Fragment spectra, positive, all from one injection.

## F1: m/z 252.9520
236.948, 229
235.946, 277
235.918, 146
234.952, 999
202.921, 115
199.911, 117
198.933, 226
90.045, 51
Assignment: Likely inorganic or metal-containing ion. Confidence 0.80. It comes off at 266 s.

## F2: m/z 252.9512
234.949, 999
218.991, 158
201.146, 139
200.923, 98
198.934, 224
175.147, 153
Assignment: Likely inorganic or metal-containing ion. A better scan would help confirm this. Confidence 0.75. It comes off at 280 s.

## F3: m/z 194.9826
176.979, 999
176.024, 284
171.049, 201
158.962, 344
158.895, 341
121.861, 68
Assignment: Likely inorganic or metal-containing ion. A better scan would help confirm this. Confidence 0.78. It comes off at 281 s.

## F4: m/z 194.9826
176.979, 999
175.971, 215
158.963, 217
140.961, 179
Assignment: Likely inorganic or metal-containing ion. Confidence 0.80. It comes off at 284 s.

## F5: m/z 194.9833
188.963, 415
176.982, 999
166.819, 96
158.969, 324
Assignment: Likely inorganic or metal-containing ion. A better scan would help confirm this. Confidence 0.78. It comes off at 286 s.

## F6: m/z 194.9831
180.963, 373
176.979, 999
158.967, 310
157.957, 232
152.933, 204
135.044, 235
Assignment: Likely inorganic or metal-containing ion. A better scan would help confirm this. Confidence 0.78. It comes off at 287 s.

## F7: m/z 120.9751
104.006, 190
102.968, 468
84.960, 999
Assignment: Likely inorganic or metal-containing ion. A better scan would help confirm this. Confidence 0.78. It comes off at 295 s.

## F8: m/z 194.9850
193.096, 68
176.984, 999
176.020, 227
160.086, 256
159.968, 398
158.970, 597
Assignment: Likely inorganic or metal-containing ion. Confidence 0.80. It comes off at 296 s.

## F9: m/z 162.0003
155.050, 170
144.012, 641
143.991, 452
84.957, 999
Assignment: Likely inorganic or metal-containing ion. A better scan would help confirm this. Confidence 0.76. It comes off at 297 s.

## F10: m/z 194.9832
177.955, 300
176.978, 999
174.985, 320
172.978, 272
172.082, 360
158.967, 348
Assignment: Likely inorganic or metal-containing ion. A better scan would help confirm this. Confidence 0.77. It comes off at 297 s.

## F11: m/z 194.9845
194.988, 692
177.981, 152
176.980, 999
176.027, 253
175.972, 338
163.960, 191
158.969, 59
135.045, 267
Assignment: Likely inorganic or metal-containing ion. A better scan would help confirm this. Confidence 0.78. It comes off at 298 s.

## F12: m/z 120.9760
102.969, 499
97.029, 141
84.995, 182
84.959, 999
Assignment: Likely inorganic or metal-containing ion. Confidence 0.80. It comes off at 299 s.

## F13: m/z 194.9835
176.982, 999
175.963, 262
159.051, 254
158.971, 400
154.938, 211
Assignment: Likely inorganic or metal-containing ion. A better scan would help confirm this. Confidence 0.76. It comes off at 302 s.

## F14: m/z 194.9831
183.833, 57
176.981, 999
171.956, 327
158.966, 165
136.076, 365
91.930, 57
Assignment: Likely inorganic or metal-containing ion. A better scan would help confirm this. Confidence 0.70. It comes off at 306 s.

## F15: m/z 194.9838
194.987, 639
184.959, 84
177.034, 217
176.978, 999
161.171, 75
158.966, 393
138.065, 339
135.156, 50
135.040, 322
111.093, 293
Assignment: Likely inorganic or metal-containing ion. A better scan would help confirm this. Confidence 0.74. It comes off at 314 s.

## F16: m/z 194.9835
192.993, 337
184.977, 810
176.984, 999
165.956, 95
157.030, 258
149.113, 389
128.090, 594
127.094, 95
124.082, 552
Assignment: Likely inorganic or metal-containing ion. A better scan would help confirm this. Confidence 0.75. It comes off at 326 s.

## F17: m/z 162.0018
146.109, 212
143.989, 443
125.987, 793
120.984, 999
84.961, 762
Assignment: Likely inorganic or metal-containing ion. Confidence 0.80. It comes off at 333 s.

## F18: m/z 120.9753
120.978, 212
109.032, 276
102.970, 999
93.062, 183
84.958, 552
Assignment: Likely inorganic or metal-containing ion. A better scan would help confirm this. Confidence 0.77. It comes off at 359 s.

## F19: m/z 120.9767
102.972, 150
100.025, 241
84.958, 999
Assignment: Likely inorganic or metal-containing ion. A better scan would help confirm this. Confidence 0.78. It comes off at 366 s.

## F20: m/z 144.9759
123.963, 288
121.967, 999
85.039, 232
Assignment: Likely inorganic or metal-containing ion. Confidence 0.80. It comes off at 515 s.

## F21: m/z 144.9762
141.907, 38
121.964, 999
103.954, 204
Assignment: Likely inorganic or metal-containing ion. A better scan would help confirm this. Confidence 0.75. It comes off at 547 s.

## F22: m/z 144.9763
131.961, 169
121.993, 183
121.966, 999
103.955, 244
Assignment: Likely inorganic or metal-containing ion. A better scan would help confirm this. Confidence 0.69. It comes off at 549 s.

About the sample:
Species: Homo sapiens
Acquired on: maXis
Preparation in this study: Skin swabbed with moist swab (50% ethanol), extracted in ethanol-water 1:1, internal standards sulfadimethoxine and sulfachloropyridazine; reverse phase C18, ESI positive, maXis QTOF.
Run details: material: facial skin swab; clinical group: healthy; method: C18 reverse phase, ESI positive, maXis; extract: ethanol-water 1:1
Title: Shiseido skin samples
Keywords: skin, beauty products
